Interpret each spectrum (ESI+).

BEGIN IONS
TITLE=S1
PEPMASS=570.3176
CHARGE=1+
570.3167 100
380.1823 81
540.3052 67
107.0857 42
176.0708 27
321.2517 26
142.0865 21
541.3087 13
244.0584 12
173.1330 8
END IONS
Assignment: Neutral losses: CH2O to 540.3052. Low-mass fragments fit 173.1330 C13H17+, 142.0865 C7H12NO2+, 107.0857 C8H11+. Candidate ion formulas, none certain: C31H44N3O7+, score 0.16. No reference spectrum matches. Retention time: 7.8 min.

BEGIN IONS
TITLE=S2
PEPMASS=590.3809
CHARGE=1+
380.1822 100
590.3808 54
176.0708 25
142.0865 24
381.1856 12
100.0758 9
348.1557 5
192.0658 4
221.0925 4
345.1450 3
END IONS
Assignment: Tentatively CCCCCCCCCCCCCC(=O)N(O)CCCCC(NC(=O)C1(C)COC(c2ccccc2O)=N1)C(=O)OC or a related isomer (C32H51N3O7, [M+H]+). Likely class: Carboxylic acids and derivatives. Confidence 0.50. Retention time: 8.4 min.
Fragment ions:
- 100.0758 C5H10NO+
- 142.0865 C7H12NO2+
- 176.0708 C10H10NO2+
- 348.1557 C17H22N3O5+
- 380.1822 C18H26N3O6+
- 590.3808 precursor
Ranked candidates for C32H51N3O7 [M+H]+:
- CCCCCCCCCCCCCC(=O)N(O)CCCCC(NC(=O)C1(C)COC(c2ccccc2O)=N1)C(=O)OC: 0.12
- not listed: 0.88

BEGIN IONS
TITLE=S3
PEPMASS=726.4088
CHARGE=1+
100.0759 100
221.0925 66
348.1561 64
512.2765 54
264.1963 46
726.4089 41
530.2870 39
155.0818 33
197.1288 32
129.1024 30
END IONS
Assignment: Low-mass fragments fit 129.1024 C6H13N2O+, 100.0759 C5H10NO+. No confident formula. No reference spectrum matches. Retention time: 7.4 min.

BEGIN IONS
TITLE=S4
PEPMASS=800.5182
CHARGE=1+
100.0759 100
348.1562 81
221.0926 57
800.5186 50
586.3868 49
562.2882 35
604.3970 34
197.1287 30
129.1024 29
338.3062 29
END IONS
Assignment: Low-mass fragments fit 129.1024 C6H13N2O+, 100.0759 C5H10NO+. No confident formula. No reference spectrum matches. Retention time: 8.5 min.

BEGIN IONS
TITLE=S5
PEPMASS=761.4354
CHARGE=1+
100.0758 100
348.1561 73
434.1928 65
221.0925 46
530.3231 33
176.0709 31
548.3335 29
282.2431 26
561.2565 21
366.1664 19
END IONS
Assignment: Low-mass fragments fit 100.0758 C5H10NO+. No confident formula. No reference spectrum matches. Retention time: 7.8 min.

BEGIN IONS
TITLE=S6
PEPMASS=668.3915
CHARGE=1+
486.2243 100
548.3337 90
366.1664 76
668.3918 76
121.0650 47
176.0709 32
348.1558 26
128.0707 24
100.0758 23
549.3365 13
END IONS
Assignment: Low-mass fragments fit 128.0707 C6H10NO2+, 121.0650 C8H9O+, 100.0758 C5H10NO+. No confident formula. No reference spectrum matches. Retention time: 8.1 min.

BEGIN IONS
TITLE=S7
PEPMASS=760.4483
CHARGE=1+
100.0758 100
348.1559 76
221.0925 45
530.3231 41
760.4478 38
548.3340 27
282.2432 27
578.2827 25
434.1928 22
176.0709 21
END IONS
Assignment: Tentatively CCCCCCCCCCCC(=O)N(O)CCCCC(NC(=O)C1(C)COC(c2ccccc2O)=N1)C(=O)OC(C)CC(=O)NC1CCCCN(O)C1=O or a related isomer (C39H61N5O10, [M+H]+). Confidence 0.53. Retention time: 7.8 min.
Fragment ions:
- 100.0758 C5H10NO+
- 176.0709 C10H10NO2+
- 221.0925 C11H13N2O3+
- 282.2432 C17H32NO2+
- 348.1559 C17H22N3O5+
- 434.1928 C21H28N3O7+
- 530.3231 C29H44N3O6+
- 578.2827 C27H40N5O9+
- 760.4478 precursor
Ranked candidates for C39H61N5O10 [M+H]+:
- CCCCCCCCCCCC(=O)N(O)CCCCC(NC(=O)C1(C)COC(c2ccccc2O)=N1)C(=O)OC(C)CC(=O)NC1CCCCN(O)C1=O: 0.53
- not listed: 0.47

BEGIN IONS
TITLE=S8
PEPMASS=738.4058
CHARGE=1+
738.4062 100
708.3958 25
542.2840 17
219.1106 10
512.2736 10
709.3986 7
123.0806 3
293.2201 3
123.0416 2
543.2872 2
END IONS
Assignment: Neutral losses: CH2O to 708.3958. Low-mass fragments fit 123.0806 C8H11O+. No confident formula. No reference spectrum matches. Retention time: 7.5 min.

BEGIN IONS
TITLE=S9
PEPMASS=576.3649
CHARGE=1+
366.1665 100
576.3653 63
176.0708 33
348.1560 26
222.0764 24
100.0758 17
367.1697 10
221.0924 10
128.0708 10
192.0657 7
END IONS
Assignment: Low-mass fragments fit 128.0708 C6H10NO2+, 100.0758 C5H10NO+. Candidate ion formulas, none certain: C31H50N3O7+, score 0.43. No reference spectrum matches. Retention time: 8.1 min.

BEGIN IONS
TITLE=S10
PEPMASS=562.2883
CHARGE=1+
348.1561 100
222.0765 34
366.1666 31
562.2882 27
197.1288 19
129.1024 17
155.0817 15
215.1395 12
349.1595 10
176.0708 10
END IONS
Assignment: Ion formula probably C27H40N5O8+. Confidence 0.81. Retention time: 7.9 min.
Fragment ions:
- 129.1024 C6H13N2O+
- 155.0817 C7H11N2O2+
- 176.0708 C10H10NO2+
- 197.1288 C10H17N2O2+
- 215.1395 C10H19N2O3+
- 348.1561 C17H22N3O5+
- 366.1666 C17H24N3O6+
- 562.2882 precursor

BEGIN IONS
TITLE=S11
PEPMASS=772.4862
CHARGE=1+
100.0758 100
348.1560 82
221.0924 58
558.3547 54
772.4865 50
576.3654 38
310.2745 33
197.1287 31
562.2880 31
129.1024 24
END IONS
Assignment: Ion formula probably C41H66N5O9+. Confidence 0.68. Retention time: 8.3 min.
Fragment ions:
- 100.0758 C5H10NO+
- 129.1024 C6H13N2O+
- 197.1287 C10H17N2O2+
- 221.0924 C11H13N2O3+
- 310.2745 C19H36NO2+
- 348.1560 C17H22N3O5+
- 558.3547 C31H48N3O6+
- 562.2880 C27H40N5O8+
- 772.4865 precursor
Ranked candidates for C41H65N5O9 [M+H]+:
- CCCCCCCCCCCCCC(=O)N(O)CCCCC(NC(=O)C1(C)COC(c2ccccc2O)=N1)C(=O)OC(C)CC(=O)NC1CCCCNC1=O (in silico): 0.14
- not listed: 0.86

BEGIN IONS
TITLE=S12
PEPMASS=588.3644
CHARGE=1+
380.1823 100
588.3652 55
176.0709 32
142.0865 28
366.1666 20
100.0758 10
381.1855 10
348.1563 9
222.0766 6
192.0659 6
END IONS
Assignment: Low-mass fragments fit 142.0865 C7H12NO2+, 100.0758 C5H10NO+. Candidate ion formulas, none certain: C32H50N3O7+, score 0.35. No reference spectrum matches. Retention time: 8.2 min.

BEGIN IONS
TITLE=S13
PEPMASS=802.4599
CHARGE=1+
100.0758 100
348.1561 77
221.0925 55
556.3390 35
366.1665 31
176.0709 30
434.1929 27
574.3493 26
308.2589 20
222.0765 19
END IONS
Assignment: Likely formula C41H63N5O11 ([M+H]+, ion C41H64N5O11+). Confidence 0.79. Retention time: 7.8 min.
Fragment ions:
- 100.0758 C5H10NO+
- 176.0709 C10H10NO2+
- 221.0925 C11H13N2O3+
- 308.2589 C19H34NO2+
- 348.1561 C17H22N3O5+
- 366.1665 C17H24N3O6+
- 434.1929 C21H28N3O7+
- 556.3390 C31H46N3O6+
- 574.3493 C31H48N3O7+

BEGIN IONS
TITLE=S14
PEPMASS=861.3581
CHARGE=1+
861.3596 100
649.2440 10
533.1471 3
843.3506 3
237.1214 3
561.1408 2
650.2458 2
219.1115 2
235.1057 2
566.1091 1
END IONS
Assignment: Neutral losses: H2O to 843.3506. No confident formula. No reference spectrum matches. Retention time: 8.0 min.

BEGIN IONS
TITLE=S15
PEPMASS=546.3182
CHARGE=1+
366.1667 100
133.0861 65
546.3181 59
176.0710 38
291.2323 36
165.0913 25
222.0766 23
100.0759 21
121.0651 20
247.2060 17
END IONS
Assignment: Candidate ion formulas, none certain: C27H49NO8P+, score 0.56; C29H44N3O7+, score 0.19. If right, neutral C27H48NO8P, [M+H]+. Assuming C27H49NO8P+: peaks explained: 366.1667 C15H29NO7P+, 291.2323 C19H31O2+, 247.2060 C17H27O+, 222.0766 C11H12NO4+, 176.0710 C10H10NO2+, 165.0913 C10H13O2+, 121.0651 C8H9O+, 100.0759 C5H10NO+. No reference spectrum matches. Retention time: 7.7 min.

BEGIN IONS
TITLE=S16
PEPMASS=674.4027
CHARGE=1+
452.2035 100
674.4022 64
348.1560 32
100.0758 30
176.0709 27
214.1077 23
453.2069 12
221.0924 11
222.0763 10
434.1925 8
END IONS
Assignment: Low-mass fragments fit 100.0758 C5H10NO+. No confident formula. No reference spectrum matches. Retention time: 8.2 min.

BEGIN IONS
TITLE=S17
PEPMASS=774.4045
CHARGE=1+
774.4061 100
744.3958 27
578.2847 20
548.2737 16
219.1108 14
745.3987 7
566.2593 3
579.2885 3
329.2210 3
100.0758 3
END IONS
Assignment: Neutral losses: CH2O to 744.3958. Low-mass fragments fit 100.0758 C5H10NO+. No confident formula. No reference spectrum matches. Retention time: 7.6 min.

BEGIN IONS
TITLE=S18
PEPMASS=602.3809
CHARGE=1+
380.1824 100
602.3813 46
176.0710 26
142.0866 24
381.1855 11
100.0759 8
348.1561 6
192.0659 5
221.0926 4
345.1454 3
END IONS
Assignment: Low-mass fragments fit 142.0866 C7H12NO2+, 100.0759 C5H10NO+. Candidate ion formulas, none certain: C33H52N3O7+, score 0.25. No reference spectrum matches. Retention time: 8.3 min.

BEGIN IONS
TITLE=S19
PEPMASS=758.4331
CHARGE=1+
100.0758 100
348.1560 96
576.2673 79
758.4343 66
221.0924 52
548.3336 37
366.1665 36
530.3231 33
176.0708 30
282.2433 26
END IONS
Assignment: Likely formula C39H59N5O10 ([M+H]+, ion C39H60N5O10+). Likely class: Carboxylic acids and derivatives. Confidence 0.84. Retention time: 7.8 min.
Fragment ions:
- 100.0758 C5H10NO+
- 176.0708 C10H10NO2+
- 221.0924 C11H13N2O3+
- 282.2433 C17H32NO2+
- 348.1560 C17H22N3O5+
- 366.1665 C17H24N3O6+
- 530.3231 C29H44N3O6+
- 548.3336 C29H46N3O7+
- 576.2673 C27H38N5O9+
- 758.4343 precursor
Ranked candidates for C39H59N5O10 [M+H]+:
- Nocardimicin B, CCCCCCCCCCCC(OC(=O)C(CCCCN(O)C(C)=O)NC(=O)c1coc(-c2ccccc2O)n1)C(C)C(=O)NC1CCCCN(O)C1=O: 0.12
- CCCCCCCCCCCC(=O)N(O)CCCCC(NC(=O)C1(C)COC(c2ccccc2O)=N1)C(=O)OC(C)CC(=O)NC1CC=CCN(O)C1=O (in silico): 0.04
- CCCCCCCCCCCC(=O)N(O)CCCCC(NC(=O)C1(C)COC(c2ccccc2O)=N1)C(=O)OC(C)CC(=O)NC1CCC=CN(O)C1=O (in silico): 0.03
- not listed: 0.81

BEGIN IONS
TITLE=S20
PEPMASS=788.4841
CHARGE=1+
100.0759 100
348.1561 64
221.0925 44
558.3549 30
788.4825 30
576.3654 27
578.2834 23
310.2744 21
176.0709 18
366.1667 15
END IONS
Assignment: Low-mass fragments fit 100.0759 C5H10NO+. No confident formula. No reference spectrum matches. Retention time: 8.2 min.

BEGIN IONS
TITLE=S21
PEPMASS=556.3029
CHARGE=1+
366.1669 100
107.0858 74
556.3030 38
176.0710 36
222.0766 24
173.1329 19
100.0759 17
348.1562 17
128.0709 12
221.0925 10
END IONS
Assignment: Low-mass fragments fit 173.1329 C13H17+, 128.0709 C6H10NO2+, 107.0858 C8H11+, 100.0759 C5H10NO+. No confident formula. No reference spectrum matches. Retention time: 7.4 min.

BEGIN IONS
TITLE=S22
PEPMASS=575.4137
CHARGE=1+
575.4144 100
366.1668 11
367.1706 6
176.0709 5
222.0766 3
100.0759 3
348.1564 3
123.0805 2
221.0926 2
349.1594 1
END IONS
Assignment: The ion is C29H60NaO9+. This ion alone may not settle the call. Retention time: 8.0 min.

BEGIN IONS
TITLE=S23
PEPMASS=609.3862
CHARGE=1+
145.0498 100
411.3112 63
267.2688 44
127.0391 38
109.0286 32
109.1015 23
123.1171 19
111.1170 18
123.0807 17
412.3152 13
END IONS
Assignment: Ion formula probably C30H57O12+. Confidence 0.66. Retention time: 7.4 min.
Fragment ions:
- 109.0286 C6H5O2+
- 109.1015 C8H13+
- 111.1170 C8H15+
- 123.0807 C8H11O+
- 123.1171 C9H15+
- 127.0391 C6H7O3+
- 145.0498 C6H9O4+
- 267.2688 C18H35O+
- 411.3112 C24H43O5+
Ranked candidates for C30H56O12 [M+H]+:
- CCCCCCCCCCCCCCCCCC(=O)OCC1OC(OC2(CO)OC(CO)C(O)C2O)C(O)C(O)C1O: 0.07
- CCCCCCCCCCCCCCCCCC(=O)OCC1(OC2OC(CO)C(O)C(O)C2O)OC(CO)C(O)C1O: 0.06
- not listed: 0.87

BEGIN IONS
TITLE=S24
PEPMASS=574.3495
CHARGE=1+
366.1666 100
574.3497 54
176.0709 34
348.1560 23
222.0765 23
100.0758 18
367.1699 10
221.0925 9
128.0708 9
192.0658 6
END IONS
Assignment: Likely formula C31H47N3O7 ([M+H]+, ion C31H48N3O7+). Confidence 0.77. Retention time: 7.9 min.
Fragment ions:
- 100.0758 C5H10NO+
- 128.0708 C6H10NO2+
- 176.0709 C10H10NO2+
- 192.0658 C10H10NO3+
- 221.0925 C11H13N2O3+
- 222.0765 C11H12NO4+
- 348.1560 C17H22N3O5+
- 366.1666 C17H24N3O6+
- 574.3497 precursor

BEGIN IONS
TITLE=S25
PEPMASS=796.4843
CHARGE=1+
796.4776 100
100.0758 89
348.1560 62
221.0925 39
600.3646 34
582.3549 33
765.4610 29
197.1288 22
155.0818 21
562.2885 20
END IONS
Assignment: Low-mass fragments fit 100.0758 C5H10NO+. No confident formula. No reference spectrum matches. Retention time: 8.2 min.

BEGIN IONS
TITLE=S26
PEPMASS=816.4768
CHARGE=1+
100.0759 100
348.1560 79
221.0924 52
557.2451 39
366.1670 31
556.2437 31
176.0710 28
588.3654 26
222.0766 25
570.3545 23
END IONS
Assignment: Low-mass fragments fit 100.0759 C5H10NO+. No confident formula. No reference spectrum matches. Retention time: 8.0 min.

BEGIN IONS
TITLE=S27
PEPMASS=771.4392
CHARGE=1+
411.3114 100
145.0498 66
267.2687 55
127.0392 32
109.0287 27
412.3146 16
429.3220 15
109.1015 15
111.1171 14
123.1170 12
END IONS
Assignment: Ion formula probably C36H67O17+. Likely class: Saccharolipids. Confidence 0.60. Retention time: 7.4 min.
Fragment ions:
- 109.0287 C6H5O2+
- 109.1015 C8H13+
- 111.1171 C8H15+
- 123.1170 C9H15+
- 127.0392 C6H7O3+
- 145.0498 C6H9O4+
- 267.2687 C18H35O+
- 411.3114 C24H43O5+
- 429.3220 C24H45O6+

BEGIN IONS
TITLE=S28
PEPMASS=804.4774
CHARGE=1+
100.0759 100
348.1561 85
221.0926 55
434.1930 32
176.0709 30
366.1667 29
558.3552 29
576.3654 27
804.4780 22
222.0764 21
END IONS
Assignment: Likely formula C41H65N5O11 ([M+H]+, ion C41H66N5O11+). Likely class: Carboxylic acids and derivatives. Confidence 0.72. Retention time: 8.0 min.
Fragment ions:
- 100.0759 C5H10NO+
- 176.0709 C10H10NO2+
- 221.0926 C11H13N2O3+
- 348.1561 C17H22N3O5+
- 366.1667 C17H24N3O6+
- 434.1930 C21H28N3O7+
- 558.3552 C31H48N3O6+
- 804.4780 precursor

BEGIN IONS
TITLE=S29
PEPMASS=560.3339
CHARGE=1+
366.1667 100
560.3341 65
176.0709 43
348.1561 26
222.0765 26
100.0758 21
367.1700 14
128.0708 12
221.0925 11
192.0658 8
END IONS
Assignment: Candidate ion formulas, none certain: C30H46N3O7+, score 0.79. If right, neutral C30H45N3O7, [M+H]+. Assuming C30H46N3O7+: fragment formulas: 366.1667 C17H24N3O6+, 348.1561 C17H22N3O5+, 222.0765 C11H12NO4+, 221.0925 C11H13N2O3+, 192.0658 C10H10NO3+, 176.0709 C10H10NO2+, 128.0708 C6H10NO2+, 100.0758 C5H10NO+. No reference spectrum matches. Retention time: 7.8 min.

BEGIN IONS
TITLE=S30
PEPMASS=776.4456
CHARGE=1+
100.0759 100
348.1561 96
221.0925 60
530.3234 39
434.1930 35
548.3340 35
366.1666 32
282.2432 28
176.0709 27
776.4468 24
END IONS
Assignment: Ion formula probably C39H62N5O11+. Likely class: Carboxylic acids and derivatives. Confidence 0.62. Retention time: 7.7 min.
Fragment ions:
- 100.0759 C5H10NO+
- 176.0709 C10H10NO2+
- 221.0925 C11H13N2O3+
- 282.2432 C17H32NO2+
- 348.1561 C17H22N3O5+
- 366.1666 C17H24N3O6+
- 434.1930 C21H28N3O7+
- 530.3234 C29H44N3O6+
- 776.4468 precursor
Ranked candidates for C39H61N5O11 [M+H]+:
- CCCCCCCCCCCC(=O)N(O)CCCCC(NC(=O)C1(C)COC(c2cccc(O)c2O)=N1)C(=O)OC(C)CC(=O)NC1CCCCN(O)C1=O: 0.04
- CCCCCCCCCCCC(=O)N(O)CCCCC(NC(=O)C1(C)COC(c2ccccc2O)=N1)C(=O)OC(CO)CC(=O)NC1CCCCN(O)C1=O (in silico): 0.04
- CC(CC(=O)NC1CCCCN(O)C1=O)OC(=O)C(CCCCN(O)C(=O)CCCCCCCCCCCO)NC(=O)C1(C)COC(c2ccccc2O)=N1 (in silico): 0.03
- not listed: 0.89

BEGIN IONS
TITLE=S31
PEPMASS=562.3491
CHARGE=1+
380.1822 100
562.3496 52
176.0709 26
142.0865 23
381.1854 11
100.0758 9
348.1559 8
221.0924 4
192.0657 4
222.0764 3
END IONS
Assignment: Low-mass fragments fit 142.0865 C7H12NO2+, 100.0758 C5H10NO+. Candidate ion formulas, none certain: C30H48N3O7+, score 0.45. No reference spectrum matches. Retention time: 8.1 min.

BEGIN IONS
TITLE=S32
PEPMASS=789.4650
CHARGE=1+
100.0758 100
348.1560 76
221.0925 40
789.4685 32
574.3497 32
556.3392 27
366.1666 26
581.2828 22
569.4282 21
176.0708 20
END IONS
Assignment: Low-mass fragments fit 100.0758 C5H10NO+. No confident formula. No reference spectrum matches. Retention time: 7.8 min.

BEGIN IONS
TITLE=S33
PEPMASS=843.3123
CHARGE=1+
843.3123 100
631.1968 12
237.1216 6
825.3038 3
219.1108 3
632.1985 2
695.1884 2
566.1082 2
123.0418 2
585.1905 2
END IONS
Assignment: Neutral losses: H2O to 825.3038. No confident formula. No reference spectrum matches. Retention time: 7.6 min.

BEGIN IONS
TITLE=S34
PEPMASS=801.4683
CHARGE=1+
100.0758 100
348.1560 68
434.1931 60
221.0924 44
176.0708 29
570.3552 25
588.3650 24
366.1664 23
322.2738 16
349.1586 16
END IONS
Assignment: Low-mass fragments fit 100.0758 C5H10NO+. No confident formula. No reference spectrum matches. Retention time: 8.1 min.

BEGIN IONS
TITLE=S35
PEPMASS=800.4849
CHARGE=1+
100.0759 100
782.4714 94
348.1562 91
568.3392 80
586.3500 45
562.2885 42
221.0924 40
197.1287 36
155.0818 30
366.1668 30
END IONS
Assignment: Neutral losses: H2O to 782.4714. Low-mass fragments fit 100.0759 C5H10NO+. No confident formula. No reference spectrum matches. Retention time: 7.4 min.

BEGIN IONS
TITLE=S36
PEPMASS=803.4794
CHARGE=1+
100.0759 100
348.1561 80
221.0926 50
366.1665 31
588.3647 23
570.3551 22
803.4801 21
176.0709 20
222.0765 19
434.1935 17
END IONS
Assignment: Low-mass fragments fit 100.0759 C5H10NO+. No confident formula. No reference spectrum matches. Retention time: 8.0 min.

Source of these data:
Species: Streptomyces sp.
Instrument: Q Exactive
Sample metadata: method: C18 reversed phase, positive mode DDA, Q Exactive; medium: ISP-2 agar; material: culture extract; time: 14 days; extract: methanol
Project: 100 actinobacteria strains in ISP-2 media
